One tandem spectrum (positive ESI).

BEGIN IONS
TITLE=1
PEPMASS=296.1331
86.0949 10
107.0499 42 C7H7O+ (C5H11N5O3 lost)
108.0532 11
117.0550 9 C5H9O3+ (C7H9N5O lost)
120.0796 32 C8H10N+ (C4H8N4O4 lost)
130.0673 11
164.0930 100 C7H10N5+ (C5H8O4 lost)
165.0956 12
206.1156 58 C10H14N4O+•
254.0586 12
END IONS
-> Ion formula probably C12H18N5O4+. This scan alone may not settle the call. It comes off at 62 s.
Structure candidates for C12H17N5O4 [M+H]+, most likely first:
- N6,N6-Dimethyladenosine, CN(C)c1ncnc2c1ncn2C1OC(CO)C(O)C1O 11%
- something else 89%

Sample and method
Organism: Mus musculus
MS platform: maXis
Study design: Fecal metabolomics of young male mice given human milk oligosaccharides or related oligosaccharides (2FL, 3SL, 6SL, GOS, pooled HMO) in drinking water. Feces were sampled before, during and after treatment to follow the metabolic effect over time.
Material: feces
Treatment: drinking water only (control)
Method: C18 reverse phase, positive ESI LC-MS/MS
Time: day after treatment: d18
Treatment stage: Post-treatment
MassIVE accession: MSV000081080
